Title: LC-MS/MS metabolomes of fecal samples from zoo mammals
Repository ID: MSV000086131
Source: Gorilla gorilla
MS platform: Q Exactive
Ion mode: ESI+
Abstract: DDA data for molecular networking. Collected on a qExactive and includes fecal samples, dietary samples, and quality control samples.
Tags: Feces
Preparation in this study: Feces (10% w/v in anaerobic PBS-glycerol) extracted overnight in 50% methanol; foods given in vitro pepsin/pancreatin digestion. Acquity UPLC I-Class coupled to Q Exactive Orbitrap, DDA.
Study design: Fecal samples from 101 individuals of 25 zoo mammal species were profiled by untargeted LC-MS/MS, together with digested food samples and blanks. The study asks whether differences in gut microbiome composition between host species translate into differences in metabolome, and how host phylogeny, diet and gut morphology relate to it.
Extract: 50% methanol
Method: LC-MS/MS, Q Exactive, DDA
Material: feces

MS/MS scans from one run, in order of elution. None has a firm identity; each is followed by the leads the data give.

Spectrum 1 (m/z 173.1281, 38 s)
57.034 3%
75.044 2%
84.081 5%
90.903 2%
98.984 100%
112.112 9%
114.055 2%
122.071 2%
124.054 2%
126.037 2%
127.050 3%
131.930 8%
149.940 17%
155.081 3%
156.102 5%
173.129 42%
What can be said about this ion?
Fragments with one fitting formula: 156.102 C8H14NO2+, 112.112 C7H14N+, 84.081 C5H10N+. Formula: undetermined. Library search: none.

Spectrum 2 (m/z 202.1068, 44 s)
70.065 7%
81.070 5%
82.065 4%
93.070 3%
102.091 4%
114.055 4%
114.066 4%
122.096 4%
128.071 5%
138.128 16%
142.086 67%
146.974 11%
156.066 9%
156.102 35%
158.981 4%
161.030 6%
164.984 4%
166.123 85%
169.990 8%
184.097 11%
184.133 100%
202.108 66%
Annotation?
C9H16NO4+; most likely C9H15NO4 as [M+H]+. No structure assigned.

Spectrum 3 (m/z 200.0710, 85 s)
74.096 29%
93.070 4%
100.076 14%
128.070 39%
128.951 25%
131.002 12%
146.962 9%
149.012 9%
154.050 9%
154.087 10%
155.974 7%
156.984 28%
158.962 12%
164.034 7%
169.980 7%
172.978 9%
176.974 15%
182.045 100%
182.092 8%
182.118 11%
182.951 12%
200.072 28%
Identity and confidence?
The ion is C7H15NNaO2S+. Another ion of the same compound would help confirm this.

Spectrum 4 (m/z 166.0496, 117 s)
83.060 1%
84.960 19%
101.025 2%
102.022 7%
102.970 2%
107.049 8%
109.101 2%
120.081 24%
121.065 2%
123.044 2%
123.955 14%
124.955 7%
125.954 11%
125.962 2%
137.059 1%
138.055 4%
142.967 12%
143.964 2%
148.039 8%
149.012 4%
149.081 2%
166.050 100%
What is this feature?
Mass differences fit H2O to 148.039, CO to 138.055. Fragments with one fitting formula: 138.055 C7H8NO2+, 123.044 C7H7O2+, 107.049 C7H7O+. Formula: undetermined. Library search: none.

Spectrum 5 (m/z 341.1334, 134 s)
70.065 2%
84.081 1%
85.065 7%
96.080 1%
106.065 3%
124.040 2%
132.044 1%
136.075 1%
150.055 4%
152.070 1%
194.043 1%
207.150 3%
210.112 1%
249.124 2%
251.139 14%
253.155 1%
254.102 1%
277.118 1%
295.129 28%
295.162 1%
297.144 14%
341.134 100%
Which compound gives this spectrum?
C15H21N2O7+; most likely C15H20N2O7 as [M+H]+. No structure assigned. Likely class: Carboxylic acids and derivatives. (p = 0.83).
Peak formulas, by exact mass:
70.065 C4H8N+
85.065 C5H9O+
96.080 C6H10N+
106.065 C7H8N+
124.040 C6H6NO2+
150.055 C8H8NO2+
207.150 C12H19N2O+
249.124 C13H17N2O3+ loss of C2H4O4
251.139 C13H19N2O3+ loss of C2H2O4
295.129 C14H19N2O5+ loss of CH2O2
297.144 C14H21N2O5+ loss of CO2
341.134 C15H21N2O7+ (precursor)

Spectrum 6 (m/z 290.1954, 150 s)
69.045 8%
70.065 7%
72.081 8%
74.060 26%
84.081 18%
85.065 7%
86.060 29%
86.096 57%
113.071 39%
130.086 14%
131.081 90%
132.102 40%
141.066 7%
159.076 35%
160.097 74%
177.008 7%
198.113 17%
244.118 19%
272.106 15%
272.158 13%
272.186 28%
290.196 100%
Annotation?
Tentative composition C14H28NO5+. This spectrum alone may not be enough to confirm it. (p = 0.67).
Peak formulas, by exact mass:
70.065 C4H8N+
72.081 C4H10N+
74.060 C3H8NO+
84.081 C5H10N+
85.065 C5H9O+
86.060 C4H8NO+
86.096 C5H12N+
130.086 C6H12NO2+
132.102 C6H14NO2+
160.097 C7H14NO3+
272.186 C14H26NO4+ loss of H2O
290.196 C14H28NO5+ (precursor)

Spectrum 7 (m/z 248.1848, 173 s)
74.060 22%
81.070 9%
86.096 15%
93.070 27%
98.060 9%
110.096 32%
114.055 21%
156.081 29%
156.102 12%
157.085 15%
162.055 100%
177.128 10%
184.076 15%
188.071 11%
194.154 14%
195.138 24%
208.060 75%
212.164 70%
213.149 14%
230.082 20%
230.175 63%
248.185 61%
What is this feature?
C12H26NO4+; most likely C12H25NO4 as [M+H]+. No structure assigned.

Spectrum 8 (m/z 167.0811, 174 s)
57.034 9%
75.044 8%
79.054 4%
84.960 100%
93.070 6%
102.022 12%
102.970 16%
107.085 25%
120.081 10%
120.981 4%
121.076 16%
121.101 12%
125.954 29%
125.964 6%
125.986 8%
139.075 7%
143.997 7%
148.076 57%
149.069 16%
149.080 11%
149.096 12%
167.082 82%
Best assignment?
The ion is C8H11N2O2+. A better scan would help confirm this. Much of the strong signal is not assigned to this ion.
